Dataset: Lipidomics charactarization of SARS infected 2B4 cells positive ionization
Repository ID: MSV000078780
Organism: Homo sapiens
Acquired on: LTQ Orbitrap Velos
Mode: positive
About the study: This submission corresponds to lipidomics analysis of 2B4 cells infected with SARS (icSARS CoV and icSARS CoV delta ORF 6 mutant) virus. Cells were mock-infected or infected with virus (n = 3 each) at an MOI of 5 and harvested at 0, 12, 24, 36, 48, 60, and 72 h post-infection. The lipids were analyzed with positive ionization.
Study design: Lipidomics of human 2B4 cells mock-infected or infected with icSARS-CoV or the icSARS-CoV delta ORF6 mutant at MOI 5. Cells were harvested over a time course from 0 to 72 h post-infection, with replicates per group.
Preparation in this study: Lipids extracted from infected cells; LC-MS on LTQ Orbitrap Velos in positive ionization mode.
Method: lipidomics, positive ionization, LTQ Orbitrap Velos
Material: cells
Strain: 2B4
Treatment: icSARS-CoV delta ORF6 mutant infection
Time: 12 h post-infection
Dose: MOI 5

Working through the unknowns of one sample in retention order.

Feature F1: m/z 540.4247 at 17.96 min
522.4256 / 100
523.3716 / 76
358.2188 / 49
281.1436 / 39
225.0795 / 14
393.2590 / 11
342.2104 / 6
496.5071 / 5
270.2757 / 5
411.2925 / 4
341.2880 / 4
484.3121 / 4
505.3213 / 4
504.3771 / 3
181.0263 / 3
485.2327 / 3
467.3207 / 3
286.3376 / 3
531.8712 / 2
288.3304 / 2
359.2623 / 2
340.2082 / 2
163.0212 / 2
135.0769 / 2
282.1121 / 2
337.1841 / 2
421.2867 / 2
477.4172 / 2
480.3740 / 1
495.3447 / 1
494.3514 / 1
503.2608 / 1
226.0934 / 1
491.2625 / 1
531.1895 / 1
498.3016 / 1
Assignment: Composition C31H58NO6+; not identified further. This scan alone may not settle the call. Some main peaks are unassigned, so the spectrum may be mixed.

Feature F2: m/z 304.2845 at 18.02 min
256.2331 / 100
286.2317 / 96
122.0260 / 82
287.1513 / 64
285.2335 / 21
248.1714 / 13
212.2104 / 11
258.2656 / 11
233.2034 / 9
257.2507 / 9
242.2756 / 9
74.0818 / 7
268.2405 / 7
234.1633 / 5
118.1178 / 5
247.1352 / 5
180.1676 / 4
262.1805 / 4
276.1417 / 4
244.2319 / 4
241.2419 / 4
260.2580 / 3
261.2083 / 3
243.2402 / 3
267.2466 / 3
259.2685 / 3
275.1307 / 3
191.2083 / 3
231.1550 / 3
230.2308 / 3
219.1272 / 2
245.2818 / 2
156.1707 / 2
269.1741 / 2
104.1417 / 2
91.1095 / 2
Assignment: Best ion formula, uncertain: C17H38NO3+. This scan alone may not settle the call. Some main peaks are unassigned, so the spectrum may be mixed.

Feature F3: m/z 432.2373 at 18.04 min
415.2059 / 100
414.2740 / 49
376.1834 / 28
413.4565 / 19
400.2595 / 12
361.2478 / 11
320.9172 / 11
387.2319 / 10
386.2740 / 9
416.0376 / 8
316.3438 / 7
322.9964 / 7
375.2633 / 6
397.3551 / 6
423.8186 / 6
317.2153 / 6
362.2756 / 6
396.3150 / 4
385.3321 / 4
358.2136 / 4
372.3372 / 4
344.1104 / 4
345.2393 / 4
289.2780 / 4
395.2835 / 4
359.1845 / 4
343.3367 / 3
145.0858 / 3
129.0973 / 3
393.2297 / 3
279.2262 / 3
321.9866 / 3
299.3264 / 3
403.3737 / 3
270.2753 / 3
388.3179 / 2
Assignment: Best ion formula, uncertain: C24H34NO6+. This scan alone may not settle the call. Some main peaks are unassigned, so the spectrum may be mixed.

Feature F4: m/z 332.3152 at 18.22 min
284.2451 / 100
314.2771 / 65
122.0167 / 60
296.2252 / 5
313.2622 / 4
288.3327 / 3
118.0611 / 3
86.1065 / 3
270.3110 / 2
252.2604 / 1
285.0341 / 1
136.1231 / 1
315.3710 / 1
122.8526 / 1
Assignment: Best ion formula, uncertain: C19H42NO3+. This scan alone may not settle the call. Some main peaks are unassigned, so the spectrum may be mixed.

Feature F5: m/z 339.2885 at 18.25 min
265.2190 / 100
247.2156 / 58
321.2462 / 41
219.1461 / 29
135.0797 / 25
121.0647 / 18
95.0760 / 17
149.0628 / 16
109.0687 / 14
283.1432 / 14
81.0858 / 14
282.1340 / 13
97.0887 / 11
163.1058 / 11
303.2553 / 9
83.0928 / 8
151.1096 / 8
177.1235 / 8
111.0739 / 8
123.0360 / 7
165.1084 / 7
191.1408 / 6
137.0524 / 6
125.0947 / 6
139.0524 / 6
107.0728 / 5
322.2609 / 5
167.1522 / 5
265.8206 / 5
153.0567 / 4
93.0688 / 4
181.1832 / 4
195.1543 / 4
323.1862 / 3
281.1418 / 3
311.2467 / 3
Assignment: Best ion formula, uncertain: C21H39O3+. This scan alone may not settle the call. Some main peaks are unassigned, so the spectrum may be mixed.

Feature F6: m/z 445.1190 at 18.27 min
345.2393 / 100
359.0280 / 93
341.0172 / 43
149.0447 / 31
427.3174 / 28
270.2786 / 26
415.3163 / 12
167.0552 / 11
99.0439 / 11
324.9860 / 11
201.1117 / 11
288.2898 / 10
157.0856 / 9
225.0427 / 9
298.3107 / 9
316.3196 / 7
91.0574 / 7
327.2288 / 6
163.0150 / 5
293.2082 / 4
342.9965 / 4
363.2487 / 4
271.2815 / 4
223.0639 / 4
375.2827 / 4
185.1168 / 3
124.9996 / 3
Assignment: Reads as siloxane background ion.

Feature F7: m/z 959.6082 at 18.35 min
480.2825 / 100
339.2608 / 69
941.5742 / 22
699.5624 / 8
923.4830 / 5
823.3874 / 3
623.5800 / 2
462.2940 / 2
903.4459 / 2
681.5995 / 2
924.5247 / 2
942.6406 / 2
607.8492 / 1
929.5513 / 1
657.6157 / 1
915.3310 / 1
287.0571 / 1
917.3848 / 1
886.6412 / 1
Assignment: Likely the lipid LPE 18:1 (C23H46NO7P, [2M+H]+). This ion alone may not settle the call.
Fragment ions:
- 941.5742 C46H89NO14P2+•

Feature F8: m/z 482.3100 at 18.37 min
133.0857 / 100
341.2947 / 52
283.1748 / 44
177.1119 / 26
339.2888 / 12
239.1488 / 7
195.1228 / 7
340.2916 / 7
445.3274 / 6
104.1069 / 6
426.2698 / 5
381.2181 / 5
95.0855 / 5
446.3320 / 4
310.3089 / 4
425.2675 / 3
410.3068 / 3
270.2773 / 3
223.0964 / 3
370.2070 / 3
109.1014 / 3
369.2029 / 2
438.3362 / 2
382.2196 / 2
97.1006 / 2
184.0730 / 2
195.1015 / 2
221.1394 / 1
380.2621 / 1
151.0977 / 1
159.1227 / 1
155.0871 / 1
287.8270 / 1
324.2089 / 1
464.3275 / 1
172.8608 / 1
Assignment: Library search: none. Formula: undetermined. Low-mass fragments fit 133.0857 C6H13O3+, 104.1069 C5H14NO+. Possible markers: 133.0857 (polyethylene glycol unit).

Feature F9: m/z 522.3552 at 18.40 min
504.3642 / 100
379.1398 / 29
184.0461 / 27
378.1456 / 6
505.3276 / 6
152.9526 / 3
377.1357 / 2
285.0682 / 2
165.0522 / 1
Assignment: Composition C26H53NO7P+; not identified further. This scan alone may not settle the call. Some main peaks are unassigned, so the spectrum may be mixed.

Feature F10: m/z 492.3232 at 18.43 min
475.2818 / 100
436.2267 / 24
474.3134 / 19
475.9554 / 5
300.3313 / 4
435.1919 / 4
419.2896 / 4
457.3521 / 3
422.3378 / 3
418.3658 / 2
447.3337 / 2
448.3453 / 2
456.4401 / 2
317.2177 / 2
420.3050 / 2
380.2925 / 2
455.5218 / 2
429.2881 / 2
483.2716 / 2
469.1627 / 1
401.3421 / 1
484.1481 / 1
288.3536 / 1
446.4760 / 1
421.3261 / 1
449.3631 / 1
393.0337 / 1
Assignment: Best ion formula, uncertain: C28H47NO4P+. This ion alone may not settle the call.

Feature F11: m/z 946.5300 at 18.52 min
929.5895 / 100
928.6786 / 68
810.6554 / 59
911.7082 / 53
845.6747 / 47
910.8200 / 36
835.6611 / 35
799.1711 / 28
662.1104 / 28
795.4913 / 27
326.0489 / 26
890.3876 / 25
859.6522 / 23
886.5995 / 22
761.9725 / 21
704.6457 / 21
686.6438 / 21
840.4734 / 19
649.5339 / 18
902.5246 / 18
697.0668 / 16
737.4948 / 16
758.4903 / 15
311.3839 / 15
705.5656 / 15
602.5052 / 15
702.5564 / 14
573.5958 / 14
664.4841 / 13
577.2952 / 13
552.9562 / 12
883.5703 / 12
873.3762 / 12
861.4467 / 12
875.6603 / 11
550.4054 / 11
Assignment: Best ion formula, uncertain: C47H80NO18+. This scan alone may not settle the call. Some main peaks are unassigned, so the spectrum may be mixed.

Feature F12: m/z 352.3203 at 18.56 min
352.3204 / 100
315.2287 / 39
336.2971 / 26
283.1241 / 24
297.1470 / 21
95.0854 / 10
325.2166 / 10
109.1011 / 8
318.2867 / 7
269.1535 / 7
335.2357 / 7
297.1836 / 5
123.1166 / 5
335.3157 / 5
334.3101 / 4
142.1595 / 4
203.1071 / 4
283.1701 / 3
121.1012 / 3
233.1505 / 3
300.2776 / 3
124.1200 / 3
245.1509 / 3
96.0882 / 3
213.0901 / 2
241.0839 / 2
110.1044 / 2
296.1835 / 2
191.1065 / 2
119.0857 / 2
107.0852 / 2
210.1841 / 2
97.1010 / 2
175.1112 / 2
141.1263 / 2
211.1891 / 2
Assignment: Composition C22H42NO2+; not identified further. This scan alone may not settle the call. Some main peaks are unassigned, so the spectrum may be mixed.

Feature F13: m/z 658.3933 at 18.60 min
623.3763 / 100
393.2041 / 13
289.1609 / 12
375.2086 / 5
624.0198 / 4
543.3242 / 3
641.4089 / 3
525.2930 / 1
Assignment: Composition C37H56NO9+; not identified further. This scan alone may not settle the call.

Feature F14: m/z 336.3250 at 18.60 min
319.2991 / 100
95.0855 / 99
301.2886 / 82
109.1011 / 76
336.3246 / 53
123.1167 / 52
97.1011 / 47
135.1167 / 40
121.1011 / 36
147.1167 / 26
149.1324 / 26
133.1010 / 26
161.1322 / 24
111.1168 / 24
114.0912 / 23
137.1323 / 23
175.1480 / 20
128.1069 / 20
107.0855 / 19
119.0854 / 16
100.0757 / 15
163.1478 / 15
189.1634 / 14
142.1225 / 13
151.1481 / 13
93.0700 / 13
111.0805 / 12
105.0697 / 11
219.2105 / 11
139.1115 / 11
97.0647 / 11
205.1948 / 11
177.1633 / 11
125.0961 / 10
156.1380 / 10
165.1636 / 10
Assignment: Tentatively the lipid FA 22:2 amide (C22H41NO, [M+H]+).
Fragment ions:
- 336.3246 C22H42NO+ (precursor)
- 319.2991 C22H39O+
- 301.2886 C22H37+
- 219.2105 C16H27+
- 205.1948 C15H25+
- 177.1633 C13H21+
- 175.1480 C13H19+
- 165.1636 C12H21+
- 163.1478 C12H19+
- 161.1322 C12H17+
- 156.1380 C9H18NO+
- 151.1481 C11H19+
- 149.1324 C11H17+
- 147.1167 C11H15+
- 142.1225 C8H16NO+
- 139.1115 C9H15O+
- 137.1323 C10H17+
- 135.1167 C10H15+
- 133.1010 C10H13+
- 128.1069 C7H14NO+
- 125.0961 C8H13O+
- 123.1167 C9H15+
- 121.1011 C9H13+
- 119.0854 C9H11+
- 114.0912 C6H12NO+
- 111.1168 C8H15+
- 111.0805 C7H11O+
- 109.1011 C8H13+
- 107.0855 C8H11+
- 105.0697 C8H9+
- 100.0757 C5H10NO+
- 97.1011 C7H13+
- 97.0647 C6H9O+
- 95.0855 C7H11+
- 93.0700 C7H9+

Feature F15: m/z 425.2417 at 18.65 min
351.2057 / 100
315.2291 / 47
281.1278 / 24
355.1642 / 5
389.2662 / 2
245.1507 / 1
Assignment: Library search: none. Tentative formulas, best first: C21H39NaO5P+ 0.10.

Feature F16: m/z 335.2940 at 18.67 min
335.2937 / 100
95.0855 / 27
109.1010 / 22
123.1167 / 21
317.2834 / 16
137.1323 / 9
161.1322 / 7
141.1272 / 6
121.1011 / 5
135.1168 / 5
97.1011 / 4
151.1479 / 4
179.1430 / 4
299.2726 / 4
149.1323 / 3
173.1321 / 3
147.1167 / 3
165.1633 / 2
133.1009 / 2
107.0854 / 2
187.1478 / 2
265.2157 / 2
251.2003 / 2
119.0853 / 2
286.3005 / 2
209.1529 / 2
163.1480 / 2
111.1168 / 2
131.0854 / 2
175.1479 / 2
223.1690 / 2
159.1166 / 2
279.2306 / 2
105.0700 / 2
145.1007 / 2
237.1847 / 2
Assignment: Ion C22H39O2+, likely [M+H]+ of C22H38O2; structure open. Class: Fatty Acyls.
Fragment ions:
- 335.2937 C22H39O2+ (precursor)
- 317.2834 C22H37O+
- 299.2726 C22H35+
- 279.2306 C18H31O2+
- 265.2157 C17H29O2+
- 251.2003 C16H27O2+
- 237.1847 C15H25O2+
- 223.1690 C14H23O2+
- 209.1529 C13H21O2+
- 179.1430 C12H19O+
- 175.1479 C13H19+
- 173.1321 C13H17+
- 165.1633 C12H21+
- 163.1480 C12H19+
- 161.1322 C12H17+
- 159.1166 C12H15+
- 151.1479 C11H19+
- 149.1323 C11H17+
- 147.1167 C11H15+
- 145.1007 C11H13+
- 141.1272 C9H17O+
- 137.1323 C10H17+
- 135.1168 C10H15+
- 133.1009 C10H13+
- 131.0854 C10H11+
- 123.1167 C9H15+
- 121.1011 C9H13+
- 119.0853 C9H11+
- 111.1168 C8H15+
- 109.1010 C8H13+
- 107.0854 C8H11+
- 105.0700 C8H9+
- 97.1011 C7H13+
- 95.0855 C7H11+
